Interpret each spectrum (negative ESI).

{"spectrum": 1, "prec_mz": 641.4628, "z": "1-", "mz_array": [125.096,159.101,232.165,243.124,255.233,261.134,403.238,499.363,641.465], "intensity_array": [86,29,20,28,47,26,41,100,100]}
Best ion formula, uncertain: C36H65O9-. tR 8.0 min. Collision energy 21.5.
Annotated peaks: 641.465 = precursor; 499.363 = C28H51O7-; 261.134 = C12H21O6-; 255.233 = C16H31O2-; 243.124 = C12H19O5-

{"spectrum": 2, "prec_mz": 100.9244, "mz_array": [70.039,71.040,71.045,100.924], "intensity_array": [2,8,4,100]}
Likely inorganic or metal-containing ion. This scan alone may not settle the call. The spectrum may be mixed. tR 17.3 min. Collision energy 21.5.

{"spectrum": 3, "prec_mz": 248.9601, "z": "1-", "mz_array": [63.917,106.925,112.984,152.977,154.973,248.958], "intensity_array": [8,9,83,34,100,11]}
Likely inorganic or metal-containing ion. tR 5.0 min. Collision energy 21.5.

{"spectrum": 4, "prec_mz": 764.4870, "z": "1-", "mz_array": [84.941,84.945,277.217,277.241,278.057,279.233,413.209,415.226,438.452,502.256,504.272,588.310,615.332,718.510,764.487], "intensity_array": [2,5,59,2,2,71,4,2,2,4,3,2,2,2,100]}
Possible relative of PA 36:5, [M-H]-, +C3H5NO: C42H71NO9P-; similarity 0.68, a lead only. tR 10.0 min. Collision energy 21.5.

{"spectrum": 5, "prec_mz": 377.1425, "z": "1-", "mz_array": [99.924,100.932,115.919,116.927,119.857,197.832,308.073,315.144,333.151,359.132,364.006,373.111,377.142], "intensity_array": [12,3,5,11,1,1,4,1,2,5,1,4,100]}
Probably not a sample metabolite as such: iron adduct ion, FeC16H32NO3Cl-. tR 3.7 min. Collision energy 21.5.

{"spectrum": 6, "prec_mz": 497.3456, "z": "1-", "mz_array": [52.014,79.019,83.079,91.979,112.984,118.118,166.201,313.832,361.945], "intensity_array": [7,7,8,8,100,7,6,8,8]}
Best ion formula, uncertain: C26H50NaO7-. This ion alone may not settle the call. Some main peaks are unassigned, so the spectrum may be mixed. tR 12.0 min. Collision energy 21.5.

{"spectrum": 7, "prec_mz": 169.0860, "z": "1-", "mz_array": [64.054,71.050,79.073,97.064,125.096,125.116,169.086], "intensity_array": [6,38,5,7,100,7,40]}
Precursor loses CO2 to 125.096. tR 8.6 min. Collision energy 21.5.

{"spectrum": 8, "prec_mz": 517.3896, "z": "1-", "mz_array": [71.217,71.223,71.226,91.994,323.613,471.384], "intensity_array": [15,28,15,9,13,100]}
The ion is C32H53O5-. This scan alone may not settle the call. tR 16.4 min. Collision energy 21.5.
Annotated peaks: 471.384 = C31H51O3- (loss of CH2O2)

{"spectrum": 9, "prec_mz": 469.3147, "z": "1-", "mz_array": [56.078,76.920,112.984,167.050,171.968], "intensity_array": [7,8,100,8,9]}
Best ion formula, uncertain: C24H46NaO7-. This ion alone may not settle the call. Some main peaks are unassigned, so the spectrum may be mixed. tR 9.9 min. Collision energy 21.5.

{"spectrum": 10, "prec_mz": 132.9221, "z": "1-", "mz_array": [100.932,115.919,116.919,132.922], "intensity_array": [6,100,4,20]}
Likely inorganic or metal-containing ion. This scan alone may not settle the call. tR 9.0 min. Collision energy 21.5.

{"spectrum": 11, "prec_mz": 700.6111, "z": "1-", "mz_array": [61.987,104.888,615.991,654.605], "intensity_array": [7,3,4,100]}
The ion is C41H82NO7-. Likely class: Sphingolipids. This scan alone may not settle the call. tR 19.4 min. Collision energy 21.5.
Annotated peaks: 654.605 = C40H80NO5- (loss of CH2O2)

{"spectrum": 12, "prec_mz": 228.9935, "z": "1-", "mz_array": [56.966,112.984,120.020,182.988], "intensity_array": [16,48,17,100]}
Best ion formula, uncertain: C4H3F6O4-. tR 13.7 min. Collision energy 21.5.
Annotated peaks: 182.988 = C3HF6O2- (loss of CH2O2)

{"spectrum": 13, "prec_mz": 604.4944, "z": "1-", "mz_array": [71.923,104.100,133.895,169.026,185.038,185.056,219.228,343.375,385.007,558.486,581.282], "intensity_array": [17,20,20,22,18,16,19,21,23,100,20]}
Best ion formula, uncertain: C37H66NO5-. Some main peaks are unassigned, so the spectrum may be mixed. tR 12.1 min. Collision energy 21.5.

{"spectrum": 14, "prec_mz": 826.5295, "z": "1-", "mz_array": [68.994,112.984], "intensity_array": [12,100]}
Best ion formula, uncertain: C42H75F3NO11-. This ion alone may not settle the call. tR 11.1 min. Collision energy 21.5.

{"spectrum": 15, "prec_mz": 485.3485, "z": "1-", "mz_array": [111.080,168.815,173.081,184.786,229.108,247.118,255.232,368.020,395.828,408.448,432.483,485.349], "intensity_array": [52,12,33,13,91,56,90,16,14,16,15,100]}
Candidate ion formulas, none certain: C27H49O7- (43% of fragment height). Under C27H49O7-: fragment formulas: 255.232 C16H31O2-, 247.118 C11H19O6-, 229.108 C11H17O5-. tR 5.8 min. Collision energy 21.5.

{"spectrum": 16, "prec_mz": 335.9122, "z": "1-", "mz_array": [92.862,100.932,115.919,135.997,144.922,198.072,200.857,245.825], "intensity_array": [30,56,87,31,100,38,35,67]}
Likely inorganic or metal-containing ion. tR 3.6 min. Collision energy 21.5.

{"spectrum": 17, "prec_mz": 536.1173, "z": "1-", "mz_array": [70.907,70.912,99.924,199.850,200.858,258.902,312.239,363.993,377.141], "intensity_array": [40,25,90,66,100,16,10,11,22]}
Likely inorganic or metal-containing ion. tR 3.7 min. Collision energy 21.5.

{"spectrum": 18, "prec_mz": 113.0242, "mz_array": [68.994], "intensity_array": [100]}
Best ion formula, uncertain: C5H5O3-. Possibly formed in the source. Some main peaks are unassigned, so the spectrum may be mixed. The spectrum may be mixed. tR 20.4 min. Collision energy 21.5.

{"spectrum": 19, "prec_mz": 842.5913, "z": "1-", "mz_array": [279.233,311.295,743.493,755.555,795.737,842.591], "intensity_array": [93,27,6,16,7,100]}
Probably PS 40:2, C46H86NO10P, as [M-H]-. tR 17.4 min. Collision energy 21.5.
Annotated peaks: 842.591 = precursor; 311.295 = C20H39O2-; 279.233 = C18H31O2-

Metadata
Species: Solanum lycopersicum
Mass spectrometer: Thermo Q Exactive Plus Orbitrap
Preparation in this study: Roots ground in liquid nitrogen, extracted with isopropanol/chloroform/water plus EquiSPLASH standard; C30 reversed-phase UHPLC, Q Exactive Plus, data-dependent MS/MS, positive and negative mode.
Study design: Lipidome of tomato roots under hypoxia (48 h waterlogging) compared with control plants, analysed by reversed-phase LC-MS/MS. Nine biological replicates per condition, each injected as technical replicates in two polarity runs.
This injection: extract: isopropanol/chloroform/methanol lipid extraction; treatment: hypoxia (48 h waterlogging); strain: Moneymaker; material: roots; method: C30 reversed phase, negative mode
Title: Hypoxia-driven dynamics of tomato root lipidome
